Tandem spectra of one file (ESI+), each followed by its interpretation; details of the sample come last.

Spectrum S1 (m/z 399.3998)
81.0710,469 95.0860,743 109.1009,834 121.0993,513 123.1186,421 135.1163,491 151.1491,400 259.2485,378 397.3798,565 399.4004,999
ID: Best ion formula, uncertain: C29H51+. This scan alone may not settle the call. RT = 10.1 min

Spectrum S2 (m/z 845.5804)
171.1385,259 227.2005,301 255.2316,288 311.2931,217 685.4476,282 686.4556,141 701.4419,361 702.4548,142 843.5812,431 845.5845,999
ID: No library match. No formula scored well. RT = 8.2 min

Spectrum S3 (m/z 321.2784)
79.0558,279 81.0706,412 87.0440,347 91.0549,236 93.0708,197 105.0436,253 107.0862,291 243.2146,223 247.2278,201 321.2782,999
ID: Best ion formula, uncertain: C21H37O2+. RT = 11.8 min

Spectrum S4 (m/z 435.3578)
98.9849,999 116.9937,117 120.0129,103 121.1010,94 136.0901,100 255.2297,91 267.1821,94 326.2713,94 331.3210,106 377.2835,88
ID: [M+H]+ of C24H51O4P; best candidate, uncertain: Tris(2-ethylhexyl)phosphate, CCCCC(CC)COP(=O)(OCC(CC)CCCC)OCC(CC)CCCC. This scan alone may not settle the call. Confidence 0.52. RT = 12.0 min.
Peak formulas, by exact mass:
98.9849 H4O4P+
121.1010 C9H13+
377.2835 C20H42O4P+ (loss of C4H10)
Chance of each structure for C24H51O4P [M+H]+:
Tris(2-ethylhexyl)phosphate, CCCCC(CC)COP(=O)(OCC(CC)CCCC)OCC(CC)CCCC (0.52)
trioctyl phosphate, CCCCCCCCOP(=O)(OCCCCCCCC)OCCCCCCCC (0.06)
something else (0.42)

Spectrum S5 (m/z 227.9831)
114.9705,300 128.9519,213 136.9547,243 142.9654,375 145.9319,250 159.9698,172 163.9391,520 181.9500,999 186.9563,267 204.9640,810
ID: Reads as inorganic or metal-containing ion. Confidence 0.80. RT = 13.0 min

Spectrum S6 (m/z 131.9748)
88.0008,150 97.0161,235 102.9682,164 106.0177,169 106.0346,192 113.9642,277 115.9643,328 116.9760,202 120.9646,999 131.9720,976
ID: Reads as inorganic or metal-containing ion. Confidence 0.65. RT = 10.3 min

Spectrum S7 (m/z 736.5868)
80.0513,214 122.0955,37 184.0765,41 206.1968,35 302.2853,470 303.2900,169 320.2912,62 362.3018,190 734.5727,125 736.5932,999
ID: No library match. No formula scored well. RT = 11.8 min

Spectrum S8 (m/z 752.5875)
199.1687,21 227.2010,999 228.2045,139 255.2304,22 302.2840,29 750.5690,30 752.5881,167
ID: [M+NH4]+ of C40H78O11; probably CCCCCCCCCCCC(=O)OCCOCCOCCOCCOCCOCCOCCOCCOC(=O)CCCCCCCCCCC or a near isomer. Class: Glycerolipids. Confidence 0.79. RT = 7.8 min.
Peak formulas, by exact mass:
227.2010 C14H27O2+
752.5881 C40H82NO11+ (precursor)
Chance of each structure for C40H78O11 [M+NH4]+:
CCCCCCCCCCCC(=O)OCCOCCOCCOCCOCCOCCOCCOCCOC(=O)CCCCCCCCCCC (0.79)
something else (0.21)

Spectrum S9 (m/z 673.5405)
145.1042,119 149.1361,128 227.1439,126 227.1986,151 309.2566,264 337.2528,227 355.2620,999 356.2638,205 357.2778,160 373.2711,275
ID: Composition C42H73O6+; not identified further. This scan alone may not settle the call. RT = 7.7 min

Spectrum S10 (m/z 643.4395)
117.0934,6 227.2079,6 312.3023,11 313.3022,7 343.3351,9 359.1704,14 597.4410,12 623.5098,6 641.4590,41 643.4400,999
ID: Best ion formula, uncertain: C33H64NaO10+. This ion alone may not settle the call. RT = 7.2 min

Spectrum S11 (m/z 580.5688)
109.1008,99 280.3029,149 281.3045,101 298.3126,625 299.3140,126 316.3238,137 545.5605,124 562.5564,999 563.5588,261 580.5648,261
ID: C37H74NO3+; most likely C37H73NO3 as [M+H]+. No structure assigned. Confidence 0.87. RT = 9.6 min.
Peak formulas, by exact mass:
109.1008 C8H13+
298.3126 C19H40NO+
562.5564 C37H72NO2+ (loss of H2O)
580.5648 C37H74NO3+ (precursor)

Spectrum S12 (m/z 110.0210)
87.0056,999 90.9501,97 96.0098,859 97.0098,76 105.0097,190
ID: Likely magnesium adduct ion: MgC2H4N3O+. Confidence 0.92. RT = 12.7 min

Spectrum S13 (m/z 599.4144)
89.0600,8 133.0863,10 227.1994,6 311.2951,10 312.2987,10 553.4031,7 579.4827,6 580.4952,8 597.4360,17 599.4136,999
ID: Best ion formula, uncertain: C31H60NaO9+. This ion alone may not settle the call. RT = 7.3 min

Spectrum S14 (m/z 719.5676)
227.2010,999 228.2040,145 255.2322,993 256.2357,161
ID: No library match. Tentative formulas, best first: C40H79O10+ 0.63. Top candidate: [M+H]+ of C40H78O10. If C40H79O10+: peaks explained: 255.2322 C16H31O2+, 227.2010 C14H27O2+. RT = 8.4 min

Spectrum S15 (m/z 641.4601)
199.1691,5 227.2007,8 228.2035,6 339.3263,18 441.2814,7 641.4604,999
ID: Tentatively CCCCCCCCCCCC(=O)OCCOCCOCCOCCOCCOCCOC(=O)CCCCCCCCC or a related isomer (C34H66O9, [M+Na]+). This scan alone may not settle the call. Confidence 0.56. RT = 7.5 min.
Peak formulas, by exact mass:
199.1691 C12H23O2+
227.2007 C14H27O2+
339.3263 C22H43O2+
641.4604 C34H66NaO9+ (precursor)
Chance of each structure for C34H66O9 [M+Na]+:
CCCCCCCCCCCC(=O)OCCOCCOCCOCCOCCOCCOC(=O)CCCCCCCCC (0.56)
something else (0.44)

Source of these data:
Organism: Homo sapiens
Instrument: maXis
Method: maXis QTOF LC-MS
Dataset: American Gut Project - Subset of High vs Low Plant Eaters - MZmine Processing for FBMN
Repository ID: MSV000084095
